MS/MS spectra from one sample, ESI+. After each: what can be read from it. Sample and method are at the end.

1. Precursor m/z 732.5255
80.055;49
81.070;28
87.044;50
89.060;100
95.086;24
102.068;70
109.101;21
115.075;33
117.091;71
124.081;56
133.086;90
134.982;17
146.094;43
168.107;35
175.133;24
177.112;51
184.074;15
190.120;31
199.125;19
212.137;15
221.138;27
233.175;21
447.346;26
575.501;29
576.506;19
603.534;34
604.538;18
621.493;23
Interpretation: Small ions: 109.101 C8H13+, 95.086 C7H11+, 89.060 C4H9O2+, 87.044 C4H7O2+, 81.070 C6H9+. Possible markers: 89.060 (polyethylene glycol unit). RT 6.3 min.

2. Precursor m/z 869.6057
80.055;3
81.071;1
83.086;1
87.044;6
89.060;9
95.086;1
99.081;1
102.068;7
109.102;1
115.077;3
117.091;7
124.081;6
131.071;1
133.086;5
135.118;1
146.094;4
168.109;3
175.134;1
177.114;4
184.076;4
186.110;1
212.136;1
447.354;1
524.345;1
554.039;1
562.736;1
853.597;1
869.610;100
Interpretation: Small ions: 131.071 C6H11O3+, 109.102 C8H13+, 99.081 C6H11O+, 95.086 C7H11+, 89.060 C4H9O2+, 87.044 C4H7O2+, 83.086 C6H11+, 81.071 C6H9+. Possible markers: 89.060 (polyethylene glycol unit). RT 6.7 min.

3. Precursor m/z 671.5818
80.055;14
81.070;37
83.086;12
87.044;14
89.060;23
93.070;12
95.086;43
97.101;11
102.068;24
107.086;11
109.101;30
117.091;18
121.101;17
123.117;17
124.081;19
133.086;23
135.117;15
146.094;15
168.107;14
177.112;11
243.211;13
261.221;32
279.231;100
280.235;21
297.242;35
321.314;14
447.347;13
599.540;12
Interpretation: Small ions: 135.117 C10H15+, 123.117 C9H15+, 121.101 C9H13+, 109.101 C8H13+, 107.086 C8H11+, 97.101 C7H13+, 95.086 C7H11+, 93.070 C7H9+, 89.060 C4H9O2+, 87.044 C4H7O2+, 83.086 C6H11+, 81.070 C6H9+. Possible markers: 89.060 (polyethylene glycol unit). RT 6.4 min.

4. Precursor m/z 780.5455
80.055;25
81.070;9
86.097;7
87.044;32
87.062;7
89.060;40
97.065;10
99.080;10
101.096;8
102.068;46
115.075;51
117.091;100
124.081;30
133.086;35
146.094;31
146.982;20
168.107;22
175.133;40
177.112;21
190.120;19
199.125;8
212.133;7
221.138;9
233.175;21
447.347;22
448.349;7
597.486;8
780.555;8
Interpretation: Small ions: 89.060 C4H9O2+, 87.044 C4H7O2+, 86.097 C5H12N+, 81.070 C6H9+. Possible markers: 89.060 (polyethylene glycol unit). RT 6.3 min.

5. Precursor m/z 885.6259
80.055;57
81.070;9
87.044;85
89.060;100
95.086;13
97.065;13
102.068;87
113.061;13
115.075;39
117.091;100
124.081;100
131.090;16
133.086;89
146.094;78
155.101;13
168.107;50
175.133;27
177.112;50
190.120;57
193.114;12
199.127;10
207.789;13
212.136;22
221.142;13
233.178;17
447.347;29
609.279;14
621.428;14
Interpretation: Small ions: 113.061 C6H9O2+, 97.065 C6H9O+, 95.086 C7H11+, 89.060 C4H9O2+, 87.044 C4H7O2+, 81.070 C6H9+. Possible markers: 89.060 (polyethylene glycol unit). RT 6.5 min.

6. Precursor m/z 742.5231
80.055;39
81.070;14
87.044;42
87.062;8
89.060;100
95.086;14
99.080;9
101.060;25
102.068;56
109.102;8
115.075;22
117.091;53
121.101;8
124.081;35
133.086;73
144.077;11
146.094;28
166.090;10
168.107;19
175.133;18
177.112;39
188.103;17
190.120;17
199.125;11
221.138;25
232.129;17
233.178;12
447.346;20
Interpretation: Small ions: 121.101 C9H13+, 109.102 C8H13+, 95.086 C7H11+, 89.060 C4H9O2+, 87.044 C4H7O2+, 81.070 C6H9+. Possible markers: 89.060 (polyethylene glycol unit). RT 6.4 min.

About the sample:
Species: Zea mays with Bacillus subtilis
Acquired on: Q-Exactive
Preparation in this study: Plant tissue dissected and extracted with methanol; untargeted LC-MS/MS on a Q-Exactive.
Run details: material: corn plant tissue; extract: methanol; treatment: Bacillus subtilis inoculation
Title: Corn-Bacillus Interaction V
